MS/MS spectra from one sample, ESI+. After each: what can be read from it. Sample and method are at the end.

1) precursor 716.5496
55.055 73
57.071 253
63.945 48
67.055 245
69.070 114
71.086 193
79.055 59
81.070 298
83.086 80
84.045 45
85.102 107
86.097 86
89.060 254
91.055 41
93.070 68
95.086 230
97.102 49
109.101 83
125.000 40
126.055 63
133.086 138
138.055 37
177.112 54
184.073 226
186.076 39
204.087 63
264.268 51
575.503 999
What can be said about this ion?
Ion formula probably C36H78NO12+. (p = 0.59). tR 3.2 min.
Possible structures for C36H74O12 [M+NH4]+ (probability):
- CCCCCCCCCCCCCCOCCOCCOCCOCCOCCOCCOCCOCCOCCOCCOCCO, p=0.48
- other, p=0.52
Peak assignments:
- 55.055 C4H7+
- 57.071 C4H9+
- 67.055 C5H7+
- 69.070 C5H9+
- 71.086 C5H11+
- 79.055 C6H7+
- 81.070 C6H9+
- 83.086 C6H11+
- 85.102 C6H13+
- 89.060 C4H9O2+
- 91.055 C7H7+
- 93.070 C7H9+
- 95.086 C7H11+
- 97.102 C7H13+
- 109.101 C8H13+
- 133.086 C6H13O3+
- 177.112 C8H17O4+
- 184.073 C9H12O4+•
- 204.087 C8H14NO5+

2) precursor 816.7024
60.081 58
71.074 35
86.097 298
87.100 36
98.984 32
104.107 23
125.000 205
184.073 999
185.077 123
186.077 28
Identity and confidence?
Probably SM 42:1;O2, C47H95N2O6P, as [M+H]+. The selected precursor is its M+1 isotope peak. (p = 0.76). tR 3.8 min.

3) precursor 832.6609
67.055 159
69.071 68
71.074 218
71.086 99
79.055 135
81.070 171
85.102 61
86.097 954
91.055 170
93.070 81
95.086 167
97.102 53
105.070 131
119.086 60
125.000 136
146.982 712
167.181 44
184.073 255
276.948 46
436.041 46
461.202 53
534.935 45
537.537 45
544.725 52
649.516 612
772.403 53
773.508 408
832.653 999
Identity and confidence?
Fragments with one fitting formula: 119.086 C9H11+, 105.070 C8H9+, 97.102 C7H13+, 95.086 C7H11+, 93.070 C7H9+, 91.055 C7H7+, 86.097 C5H12N+, 85.102 C6H13+, 81.070 C6H9+, 79.055 C6H7+, 71.086 C5H11+, 69.071 C5H9+, 67.055 C5H7+. Possible markers: 91.055 (benzyl or tropylium). No confident formula. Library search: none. tR 4.6 min.

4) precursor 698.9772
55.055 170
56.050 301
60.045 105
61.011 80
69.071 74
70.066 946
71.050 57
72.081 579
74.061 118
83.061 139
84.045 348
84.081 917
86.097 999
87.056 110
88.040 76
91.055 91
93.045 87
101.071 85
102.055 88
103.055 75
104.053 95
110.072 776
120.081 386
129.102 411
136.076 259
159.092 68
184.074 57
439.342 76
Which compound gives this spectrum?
Fragments with one fitting formula: 159.092 C10H11N2+, 120.081 C8H10N+, 110.072 C5H8N3+, 103.055 C8H7+, 102.055 C4H8NO2+, 101.071 C4H9N2O+, 93.045 C5H5N2+, 91.055 C7H7+, 88.040 C3H6NO2+, 87.056 C3H7N2O+, 86.097 C5H12N+, 84.081 C5H10N+, 84.045 C4H6NO+, 83.061 C4H7N2+, 74.061 C3H8NO+, 72.081 C4H10N+, 71.050 C4H7O+, 70.066 C4H8N+, 69.071 C5H9+, 60.045 C2H6NO+, 56.050 C3H6N+, 55.055 C4H7+. Possible markers: 120.081 (phenylalanine immonium), 110.072 (histidine immonium), 84.081 (lysine or pipecolate immonium). No confident formula. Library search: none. tR 5.8 min.

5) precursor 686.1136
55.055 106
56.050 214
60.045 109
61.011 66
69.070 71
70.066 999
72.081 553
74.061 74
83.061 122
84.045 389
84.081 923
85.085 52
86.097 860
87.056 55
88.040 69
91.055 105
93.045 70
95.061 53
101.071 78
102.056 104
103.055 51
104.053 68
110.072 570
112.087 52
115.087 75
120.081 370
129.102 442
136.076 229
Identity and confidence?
Fragments with one fitting formula: 120.081 C8H10N+, 115.087 C5H11N2O+, 112.087 C5H10N3+, 110.072 C5H8N3+, 103.055 C8H7+, 102.056 C4H8NO2+, 101.071 C4H9N2O+, 95.061 C5H7N2+, 93.045 C5H5N2+, 91.055 C7H7+, 88.040 C3H6NO2+, 87.056 C3H7N2O+, 86.097 C5H12N+, 84.081 C5H10N+, 84.045 C4H6NO+, 83.061 C4H7N2+, 74.061 C3H8NO+, 72.081 C4H10N+, 70.066 C4H8N+, 69.070 C5H9+, 60.045 C2H6NO+, 56.050 C3H6N+, 55.055 C4H7+. Possible markers: 120.081 (phenylalanine immonium), 110.072 (histidine immonium), 84.081 (lysine or pipecolate immonium). No confident formula. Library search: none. tR 5.9 min.

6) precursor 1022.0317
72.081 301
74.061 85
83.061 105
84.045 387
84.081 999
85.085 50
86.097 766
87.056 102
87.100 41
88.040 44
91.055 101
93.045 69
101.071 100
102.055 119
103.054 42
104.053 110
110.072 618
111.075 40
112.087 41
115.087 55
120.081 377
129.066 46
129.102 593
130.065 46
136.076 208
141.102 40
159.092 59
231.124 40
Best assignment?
Fragments with one fitting formula: 159.092 C10H11N2+, 120.081 C8H10N+, 115.087 C5H11N2O+, 110.072 C5H8N3+, 102.055 C4H8NO2+, 101.071 C4H9N2O+, 93.045 C5H5N2+, 91.055 C7H7+, 87.056 C3H7N2O+, 86.097 C5H12N+, 84.081 C5H10N+, 84.045 C4H6NO+, 83.061 C4H7N2+, 74.061 C3H8NO+, 72.081 C4H10N+. Possible markers: 120.081 (phenylalanine immonium), 110.072 (histidine immonium), 86.097 (leucine or isoleucine immonium). No confident formula. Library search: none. tR 5.9 min.

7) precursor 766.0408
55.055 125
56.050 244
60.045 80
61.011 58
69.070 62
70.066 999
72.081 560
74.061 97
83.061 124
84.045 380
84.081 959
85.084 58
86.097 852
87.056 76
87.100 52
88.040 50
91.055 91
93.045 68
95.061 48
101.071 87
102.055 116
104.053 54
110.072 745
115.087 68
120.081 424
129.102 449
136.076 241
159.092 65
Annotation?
Fragments with one fitting formula: 159.092 C10H11N2+, 120.081 C8H10N+, 115.087 C5H11N2O+, 110.072 C5H8N3+, 102.055 C4H8NO2+, 101.071 C4H9N2O+, 93.045 C5H5N2+, 91.055 C7H7+, 88.040 C3H6NO2+, 87.056 C3H7N2O+, 86.097 C5H12N+, 84.081 C5H10N+, 84.045 C4H6NO+, 83.061 C4H7N2+, 74.061 C3H8NO+, 72.081 C4H10N+, 70.066 C4H8N+, 69.070 C5H9+, 60.045 C2H6NO+, 56.050 C3H6N+, 55.055 C4H7+. Possible markers: 120.081 (phenylalanine immonium), 110.072 (histidine immonium), 86.097 (leucine or isoleucine immonium). No confident formula. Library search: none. tR 5.9 min.

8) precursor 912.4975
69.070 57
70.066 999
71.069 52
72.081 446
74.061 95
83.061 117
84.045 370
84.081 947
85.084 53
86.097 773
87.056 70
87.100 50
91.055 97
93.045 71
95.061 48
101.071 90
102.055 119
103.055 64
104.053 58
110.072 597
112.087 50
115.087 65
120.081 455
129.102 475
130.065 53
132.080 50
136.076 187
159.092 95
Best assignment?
Fragments with one fitting formula: 159.092 C10H11N2+, 130.065 C9H8N+, 120.081 C8H10N+, 115.087 C5H11N2O+, 112.087 C5H10N3+, 110.072 C5H8N3+, 103.055 C8H7+, 102.055 C4H8NO2+, 101.071 C4H9N2O+, 93.045 C5H5N2+, 91.055 C7H7+, 87.056 C3H7N2O+, 86.097 C5H12N+, 84.081 C5H10N+, 84.045 C4H6NO+, 83.061 C4H7N2+, 74.061 C3H8NO+, 72.081 C4H10N+, 70.066 C4H8N+, 69.070 C5H9+. Possible markers: 120.081 (phenylalanine immonium), 110.072 (histidine immonium), 86.097 (leucine or isoleucine immonium). No confident formula. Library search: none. tR 5.9 min.

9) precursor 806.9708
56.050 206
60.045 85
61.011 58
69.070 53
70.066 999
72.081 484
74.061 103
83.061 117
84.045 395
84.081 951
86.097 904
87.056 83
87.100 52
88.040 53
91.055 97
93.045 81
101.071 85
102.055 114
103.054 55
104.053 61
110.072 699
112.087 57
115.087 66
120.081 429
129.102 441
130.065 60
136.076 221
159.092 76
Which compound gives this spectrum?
Fragments with one fitting formula: 159.092 C10H11N2+, 130.065 C9H8N+, 120.081 C8H10N+, 115.087 C5H11N2O+, 112.087 C5H10N3+, 110.072 C5H8N3+, 103.054 C8H7+, 102.055 C4H8NO2+, 101.071 C4H9N2O+, 93.045 C5H5N2+, 91.055 C7H7+, 88.040 C3H6NO2+, 87.056 C3H7N2O+, 86.097 C5H12N+, 84.081 C5H10N+, 84.045 C4H6NO+, 83.061 C4H7N2+, 74.061 C3H8NO+, 72.081 C4H10N+, 70.066 C4H8N+, 69.070 C5H9+, 60.045 C2H6NO+, 56.050 C3H6N+. Possible markers: 120.081 (phenylalanine immonium), 110.072 (histidine immonium), 84.081 (lysine or pipecolate immonium). No confident formula. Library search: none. tR 5.9 min.

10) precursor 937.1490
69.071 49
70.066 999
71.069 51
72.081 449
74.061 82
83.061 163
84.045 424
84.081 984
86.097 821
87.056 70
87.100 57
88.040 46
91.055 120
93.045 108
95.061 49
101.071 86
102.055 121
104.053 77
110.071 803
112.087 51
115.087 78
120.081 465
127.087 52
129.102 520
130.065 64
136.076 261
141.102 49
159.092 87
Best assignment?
Fragments with one fitting formula: 159.092 C10H11N2+, 130.065 C9H8N+, 120.081 C8H10N+, 115.087 C5H11N2O+, 112.087 C5H10N3+, 110.071 C5H8N3+, 102.055 C4H8NO2+, 101.071 C4H9N2O+, 93.045 C5H5N2+, 91.055 C7H7+, 87.056 C3H7N2O+, 86.097 C5H12N+, 84.081 C5H10N+, 84.045 C4H6NO+, 83.061 C4H7N2+, 74.061 C3H8NO+, 72.081 C4H10N+, 70.066 C4H8N+. Possible markers: 120.081 (phenylalanine immonium), 110.071 (histidine immonium), 86.097 (leucine or isoleucine immonium). No confident formula. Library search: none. tR 6.0 min.

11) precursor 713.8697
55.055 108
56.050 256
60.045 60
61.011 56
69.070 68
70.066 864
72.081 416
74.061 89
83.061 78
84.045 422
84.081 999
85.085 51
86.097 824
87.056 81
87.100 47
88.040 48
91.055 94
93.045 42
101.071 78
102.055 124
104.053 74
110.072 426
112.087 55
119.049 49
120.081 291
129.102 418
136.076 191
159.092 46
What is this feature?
Fragments with one fitting formula: 120.081 C8H10N+, 112.087 C5H10N3+, 110.072 C5H8N3+, 102.055 C4H8NO2+, 101.071 C4H9N2O+, 91.055 C7H7+, 87.056 C3H7N2O+, 86.097 C5H12N+, 84.081 C5H10N+, 84.045 C4H6NO+, 83.061 C4H7N2+, 74.061 C3H8NO+, 72.081 C4H10N+, 70.066 C4H8N+, 69.070 C5H9+, 60.045 C2H6NO+, 56.050 C3H6N+, 55.055 C4H7+. Possible markers: 120.081 (phenylalanine immonium), 110.072 (histidine immonium), 86.097 (leucine or isoleucine immonium). No confident formula. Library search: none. tR 6.0 min.

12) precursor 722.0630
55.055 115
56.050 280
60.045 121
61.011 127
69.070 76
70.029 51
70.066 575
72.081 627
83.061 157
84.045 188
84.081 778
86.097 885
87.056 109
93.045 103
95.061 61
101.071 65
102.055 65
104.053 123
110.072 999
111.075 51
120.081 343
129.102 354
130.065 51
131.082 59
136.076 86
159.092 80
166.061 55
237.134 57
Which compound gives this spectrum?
Fragments with one fitting formula: 159.092 C10H11N2+, 131.082 C5H11N2O2+, 130.065 C9H8N+, 120.081 C8H10N+, 110.072 C5H8N3+, 102.055 C4H8NO2+, 101.071 C4H9N2O+, 95.061 C5H7N2+, 93.045 C5H5N2+, 87.056 C3H7N2O+, 86.097 C5H12N+, 84.081 C5H10N+, 84.045 C4H6NO+, 83.061 C4H7N2+, 72.081 C4H10N+, 70.066 C4H8N+, 70.029 C3H4NO+, 69.070 C5H9+, 60.045 C2H6NO+, 56.050 C3H6N+, 55.055 C4H7+. Possible markers: 120.081 (phenylalanine immonium), 110.072 (histidine immonium), 86.097 (leucine or isoleucine immonium). No confident formula. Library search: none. tR 6.0 min.

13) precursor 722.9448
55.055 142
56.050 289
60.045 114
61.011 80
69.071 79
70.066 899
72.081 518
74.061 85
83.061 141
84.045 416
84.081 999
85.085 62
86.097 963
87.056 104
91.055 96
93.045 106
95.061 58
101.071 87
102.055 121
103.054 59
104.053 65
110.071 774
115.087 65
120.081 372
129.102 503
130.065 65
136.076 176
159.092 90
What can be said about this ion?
Fragments with one fitting formula: 159.092 C10H11N2+, 130.065 C9H8N+, 120.081 C8H10N+, 115.087 C5H11N2O+, 110.071 C5H8N3+, 103.054 C8H7+, 102.055 C4H8NO2+, 101.071 C4H9N2O+, 95.061 C5H7N2+, 93.045 C5H5N2+, 91.055 C7H7+, 87.056 C3H7N2O+, 86.097 C5H12N+, 84.081 C5H10N+, 84.045 C4H6NO+, 83.061 C4H7N2+, 74.061 C3H8NO+, 72.081 C4H10N+, 70.066 C4H8N+, 69.071 C5H9+, 60.045 C2H6NO+, 56.050 C3H6N+, 55.055 C4H7+. Possible markers: 120.081 (phenylalanine immonium), 110.071 (histidine immonium), 86.097 (leucine or isoleucine immonium). No confident formula. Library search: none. tR 6.0 min.

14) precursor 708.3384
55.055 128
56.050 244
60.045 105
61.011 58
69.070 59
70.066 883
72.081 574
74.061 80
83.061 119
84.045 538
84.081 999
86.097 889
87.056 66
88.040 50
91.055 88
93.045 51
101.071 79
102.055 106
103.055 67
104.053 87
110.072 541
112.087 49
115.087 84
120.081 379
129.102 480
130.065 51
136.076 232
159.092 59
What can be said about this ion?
Fragments with one fitting formula: 159.092 C10H11N2+, 130.065 C9H8N+, 120.081 C8H10N+, 115.087 C5H11N2O+, 110.072 C5H8N3+, 103.055 C8H7+, 102.055 C4H8NO2+, 101.071 C4H9N2O+, 93.045 C5H5N2+, 91.055 C7H7+, 87.056 C3H7N2O+, 86.097 C5H12N+, 84.081 C5H10N+, 84.045 C4H6NO+, 83.061 C4H7N2+, 74.061 C3H8NO+, 72.081 C4H10N+, 70.066 C4H8N+, 69.070 C5H9+, 60.045 C2H6NO+, 56.050 C3H6N+, 55.055 C4H7+. Possible markers: 120.081 (phenylalanine immonium), 110.072 (histidine immonium), 86.097 (leucine or isoleucine immonium). No confident formula. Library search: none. tR 6.0 min.

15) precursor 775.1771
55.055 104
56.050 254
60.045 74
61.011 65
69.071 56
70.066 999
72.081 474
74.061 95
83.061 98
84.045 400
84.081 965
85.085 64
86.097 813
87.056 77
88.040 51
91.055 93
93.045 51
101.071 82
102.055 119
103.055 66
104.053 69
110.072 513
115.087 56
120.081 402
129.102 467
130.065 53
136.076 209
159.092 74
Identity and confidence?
Fragments with one fitting formula: 159.092 C10H11N2+, 130.065 C9H8N+, 120.081 C8H10N+, 115.087 C5H11N2O+, 110.072 C5H8N3+, 103.055 C8H7+, 102.055 C4H8NO2+, 101.071 C4H9N2O+, 93.045 C5H5N2+, 91.055 C7H7+, 88.040 C3H6NO2+, 87.056 C3H7N2O+, 86.097 C5H12N+, 84.081 C5H10N+, 84.045 C4H6NO+, 83.061 C4H7N2+, 74.061 C3H8NO+, 72.081 C4H10N+, 70.066 C4H8N+, 69.071 C5H9+, 60.045 C2H6NO+, 56.050 C3H6N+, 55.055 C4H7+. Possible markers: 120.081 (phenylalanine immonium), 110.072 (histidine immonium), 86.097 (leucine or isoleucine immonium). No confident formula. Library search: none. tR 6.0 min.

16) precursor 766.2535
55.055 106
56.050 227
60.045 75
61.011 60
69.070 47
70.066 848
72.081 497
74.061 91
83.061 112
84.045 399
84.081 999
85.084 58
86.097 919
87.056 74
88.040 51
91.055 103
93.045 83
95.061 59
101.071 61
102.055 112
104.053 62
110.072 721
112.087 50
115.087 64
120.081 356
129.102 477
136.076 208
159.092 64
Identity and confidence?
Fragments with one fitting formula: 159.092 C10H11N2+, 120.081 C8H10N+, 115.087 C5H11N2O+, 112.087 C5H10N3+, 110.072 C5H8N3+, 102.055 C4H8NO2+, 101.071 C4H9N2O+, 95.061 C5H7N2+, 93.045 C5H5N2+, 91.055 C7H7+, 88.040 C3H6NO2+, 87.056 C3H7N2O+, 86.097 C5H12N+, 84.081 C5H10N+, 84.045 C4H6NO+, 83.061 C4H7N2+, 74.061 C3H8NO+, 72.081 C4H10N+, 70.066 C4H8N+, 60.045 C2H6NO+, 56.050 C3H6N+, 55.055 C4H7+. Possible markers: 120.081 (phenylalanine immonium), 110.072 (histidine immonium), 86.097 (leucine or isoleucine immonium). No confident formula. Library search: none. tR 6.0 min.

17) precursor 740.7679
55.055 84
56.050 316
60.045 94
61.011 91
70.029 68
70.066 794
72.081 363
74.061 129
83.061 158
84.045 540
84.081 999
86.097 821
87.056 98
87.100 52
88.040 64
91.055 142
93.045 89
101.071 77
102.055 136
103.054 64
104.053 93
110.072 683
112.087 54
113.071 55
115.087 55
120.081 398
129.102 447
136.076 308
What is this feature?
Fragments with one fitting formula: 120.081 C8H10N+, 115.087 C5H11N2O+, 113.071 C5H9N2O+, 112.087 C5H10N3+, 110.072 C5H8N3+, 103.054 C8H7+, 102.055 C4H8NO2+, 101.071 C4H9N2O+, 93.045 C5H5N2+, 91.055 C7H7+, 88.040 C3H6NO2+, 87.056 C3H7N2O+, 86.097 C5H12N+, 84.081 C5H10N+, 84.045 C4H6NO+, 83.061 C4H7N2+, 74.061 C3H8NO+, 72.081 C4H10N+, 70.066 C4H8N+, 70.029 C3H4NO+, 60.045 C2H6NO+, 56.050 C3H6N+, 55.055 C4H7+. Possible markers: 120.081 (phenylalanine immonium), 110.072 (histidine immonium), 86.097 (leucine or isoleucine immonium). No confident formula. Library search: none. tR 6.1 min.

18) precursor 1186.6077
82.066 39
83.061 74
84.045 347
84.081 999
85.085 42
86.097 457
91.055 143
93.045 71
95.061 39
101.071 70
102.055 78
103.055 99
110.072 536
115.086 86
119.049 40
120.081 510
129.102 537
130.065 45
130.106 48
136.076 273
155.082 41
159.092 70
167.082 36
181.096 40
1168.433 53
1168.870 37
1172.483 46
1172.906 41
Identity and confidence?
Fragments with one fitting formula: 159.092 C10H11N2+, 120.081 C8H10N+, 115.086 C5H11N2O+, 110.072 C5H8N3+, 103.055 C8H7+, 102.055 C4H8NO2+, 101.071 C4H9N2O+, 93.045 C5H5N2+, 91.055 C7H7+, 86.097 C5H12N+, 84.081 C5H10N+, 84.045 C4H6NO+, 83.061 C4H7N2+. Possible markers: 120.081 (phenylalanine immonium), 110.072 (histidine immonium), 86.097 (leucine or isoleucine immonium). No confident formula. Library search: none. tR 6.1 min.

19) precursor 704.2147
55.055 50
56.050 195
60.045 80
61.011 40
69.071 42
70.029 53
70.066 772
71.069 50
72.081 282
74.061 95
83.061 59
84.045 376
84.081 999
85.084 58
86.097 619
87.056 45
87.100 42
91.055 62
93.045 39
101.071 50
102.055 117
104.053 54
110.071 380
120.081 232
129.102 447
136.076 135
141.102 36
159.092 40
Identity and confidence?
Fragments with one fitting formula: 120.081 C8H10N+, 110.071 C5H8N3+, 102.055 C4H8NO2+, 101.071 C4H9N2O+, 91.055 C7H7+, 86.097 C5H12N+, 84.081 C5H10N+, 84.045 C4H6NO+, 83.061 C4H7N2+, 74.061 C3H8NO+, 72.081 C4H10N+, 70.066 C4H8N+, 70.029 C3H4NO+, 60.045 C2H6NO+, 56.050 C3H6N+, 55.055 C4H7+. Possible markers: 120.081 (phenylalanine immonium), 110.071 (histidine immonium), 86.097 (leucine or isoleucine immonium). No confident formula. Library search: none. tR 6.1 min.

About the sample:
Organism: Golden Syrian hamster
Instrument: Q Exactive Plus
Preparation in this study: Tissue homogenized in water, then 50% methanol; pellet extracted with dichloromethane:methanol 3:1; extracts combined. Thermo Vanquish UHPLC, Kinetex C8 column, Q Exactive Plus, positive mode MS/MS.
Sample metadata: material: spleen; method: C8 column, positive mode, Q Exactive Plus; treatment: antibiotics; health: uninfected
Title: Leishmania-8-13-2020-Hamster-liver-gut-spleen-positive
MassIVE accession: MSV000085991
